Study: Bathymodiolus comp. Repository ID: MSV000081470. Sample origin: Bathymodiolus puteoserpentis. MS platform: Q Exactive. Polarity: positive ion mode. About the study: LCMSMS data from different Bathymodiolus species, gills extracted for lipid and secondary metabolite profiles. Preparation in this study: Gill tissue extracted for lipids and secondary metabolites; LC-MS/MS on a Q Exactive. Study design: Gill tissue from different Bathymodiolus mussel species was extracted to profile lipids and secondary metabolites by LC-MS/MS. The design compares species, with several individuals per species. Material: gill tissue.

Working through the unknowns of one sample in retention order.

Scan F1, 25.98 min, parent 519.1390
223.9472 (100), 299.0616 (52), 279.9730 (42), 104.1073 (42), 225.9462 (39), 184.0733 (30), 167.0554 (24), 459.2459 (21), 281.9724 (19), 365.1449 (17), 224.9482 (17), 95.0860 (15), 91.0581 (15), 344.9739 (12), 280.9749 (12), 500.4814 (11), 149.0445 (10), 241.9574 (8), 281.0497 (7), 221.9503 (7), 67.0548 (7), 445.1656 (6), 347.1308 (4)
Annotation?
Likely siloxane background ion. A better scan would help confirm this. Confidence 0.93.

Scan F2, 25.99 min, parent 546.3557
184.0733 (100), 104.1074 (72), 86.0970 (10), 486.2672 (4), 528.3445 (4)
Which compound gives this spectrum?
Probably LPC 20:3, C28H52NO7P, as [M+H]+. Confidence 0.72.
Annotated peaks: 86.0970 C5H12N+ | 104.1074 C5H14NO+ | 184.0733 C5H15NO4P+ | 528.3445 C28H51NO6P+ (H2O lost)

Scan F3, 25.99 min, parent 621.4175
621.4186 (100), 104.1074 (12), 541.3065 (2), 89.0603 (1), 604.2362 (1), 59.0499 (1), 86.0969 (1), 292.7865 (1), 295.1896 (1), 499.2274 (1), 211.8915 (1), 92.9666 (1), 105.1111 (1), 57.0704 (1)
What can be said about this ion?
Composition C30H62NaO11+; not identified further. This ion alone may not settle the call.

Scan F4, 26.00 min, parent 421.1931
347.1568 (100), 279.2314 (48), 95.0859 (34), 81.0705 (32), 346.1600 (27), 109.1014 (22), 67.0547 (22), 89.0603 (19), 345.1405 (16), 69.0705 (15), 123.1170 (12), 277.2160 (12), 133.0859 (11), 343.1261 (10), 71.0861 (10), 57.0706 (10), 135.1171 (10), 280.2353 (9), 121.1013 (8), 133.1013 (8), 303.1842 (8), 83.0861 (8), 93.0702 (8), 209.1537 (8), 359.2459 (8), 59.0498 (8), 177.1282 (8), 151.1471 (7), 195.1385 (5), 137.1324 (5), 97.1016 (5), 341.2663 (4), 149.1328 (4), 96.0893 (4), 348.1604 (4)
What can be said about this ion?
By mass alone: 135.1171 C10H15+, 133.1013 C10H13+, 133.0859 C6H13O3+, 123.1170 C9H15+, 121.1013 C9H13+, 109.1014 C8H13+, 95.0859 C7H11+, 93.0702 C7H9+, 89.0603 C4H9O2+, 83.0861 C6H11+, 81.0705 C6H9+, 71.0861 C5H11+, 69.0705 C5H9+, 67.0547 C5H7+, 59.0498 C3H7O+, 57.0706 C4H9+. Commonly read as 89.0603 (polyethylene glycol unit), though other structures fit.

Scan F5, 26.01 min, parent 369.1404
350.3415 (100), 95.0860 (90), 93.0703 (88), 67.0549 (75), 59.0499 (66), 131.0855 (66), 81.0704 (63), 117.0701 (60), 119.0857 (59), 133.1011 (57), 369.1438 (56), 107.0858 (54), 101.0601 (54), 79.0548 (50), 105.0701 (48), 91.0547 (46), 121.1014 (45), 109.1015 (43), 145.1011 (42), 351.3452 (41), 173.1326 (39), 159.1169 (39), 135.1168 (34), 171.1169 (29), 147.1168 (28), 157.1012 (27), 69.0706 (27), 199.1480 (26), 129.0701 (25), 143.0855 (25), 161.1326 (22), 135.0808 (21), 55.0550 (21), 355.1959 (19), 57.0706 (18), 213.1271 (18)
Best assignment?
By mass alone: 173.1326 C13H17+, 171.1169 C13H15+, 161.1326 C12H17+, 159.1169 C12H15+, 157.1012 C12H13+, 147.1168 C11H15+, 145.1011 C11H13+, 143.0855 C11H11+, 135.1168 C10H15+, 135.0808 C9H11O+, 133.1011 C10H13+, 131.0855 C10H11+, 129.0701 C10H9+, 121.1014 C9H13+, 119.0857 C9H11+, 117.0701 C9H9+, 109.1015 C8H13+, 107.0858 C8H11+, 105.0701 C8H9+, 101.0601 C5H9O2+, 95.0860 C7H11+, 93.0703 C7H9+, 91.0547 C7H7+, 81.0704 C6H9+, 79.0548 C6H7+, 69.0706 C5H9+, 67.0549 C5H7+. Commonly read as 91.0547 (benzyl or tropylium), though other structures fit.

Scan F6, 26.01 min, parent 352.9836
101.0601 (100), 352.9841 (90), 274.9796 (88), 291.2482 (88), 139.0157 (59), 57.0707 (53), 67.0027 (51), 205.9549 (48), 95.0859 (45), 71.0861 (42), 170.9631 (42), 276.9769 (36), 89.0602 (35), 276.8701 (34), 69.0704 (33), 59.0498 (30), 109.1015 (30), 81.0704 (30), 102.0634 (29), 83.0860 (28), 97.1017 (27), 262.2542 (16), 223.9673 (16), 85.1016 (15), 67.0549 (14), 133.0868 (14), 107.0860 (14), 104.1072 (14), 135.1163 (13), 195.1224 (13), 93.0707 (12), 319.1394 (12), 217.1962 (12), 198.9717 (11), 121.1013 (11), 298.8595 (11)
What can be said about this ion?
By mass alone: 133.0868 C6H13O3+, 121.1013 C9H13+, 109.1015 C8H13+, 107.0860 C8H11+, 104.1072 C5H14NO+, 101.0601 C5H9O2+, 97.1017 C7H13+, 95.0859 C7H11+, 89.0602 C4H9O2+, 85.1016 C6H13+, 83.0860 C6H11+, 81.0704 C6H9+, 71.0861 C5H11+, 69.0704 C5H9+, 67.0549 C5H7+, 59.0498 C3H7O+. Commonly read as 89.0602 (polyethylene glycol unit), though other structures fit.

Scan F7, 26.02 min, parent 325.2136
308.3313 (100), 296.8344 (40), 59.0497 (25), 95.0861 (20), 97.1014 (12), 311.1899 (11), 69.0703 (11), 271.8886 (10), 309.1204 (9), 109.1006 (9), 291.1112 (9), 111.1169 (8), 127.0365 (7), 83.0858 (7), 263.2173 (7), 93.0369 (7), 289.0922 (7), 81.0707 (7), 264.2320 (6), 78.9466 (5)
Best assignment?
By mass alone: 111.1169 C8H15+, 97.1014 C7H13+, 95.0861 C7H11+, 83.0858 C6H11+, 69.0703 C5H9+, 59.0497 C3H7O+.

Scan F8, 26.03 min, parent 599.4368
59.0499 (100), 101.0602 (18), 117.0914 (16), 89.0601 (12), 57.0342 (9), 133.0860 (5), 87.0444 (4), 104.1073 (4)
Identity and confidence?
[M+H]+ of C30H62O11; a weak lead is CC(O)COC(C)COC(C)COC(C)COC(C)COCC(C)OCC(C)OCC(C)OCC(C)OCC(C)O or something close to it. Likely class: Organooxygen compounds. Confidence 0.52.
Possible structures for C30H62O11 [M+H]+ (probability): 30% PPG (10), CC(O)COC(C)COC(C)COC(C)COC(C)COC(C)COC(C)COC(C)COC(C)COC(C)CO | 13% CC(O)COC(C)COC(C)COC(C)COC(C)COCC(C)OCC(C)OCC(C)OCC(C)OCC(C)O | 57% none of these
Annotated peaks: 57.0342 C3H5O+ | 59.0499 C3H7O+ | 87.0444 C4H7O2+ | 89.0601 C4H9O2+ | 101.0602 C5H9O2+ | 117.0914 C6H13O2+ | 133.0860 C6H13O3+
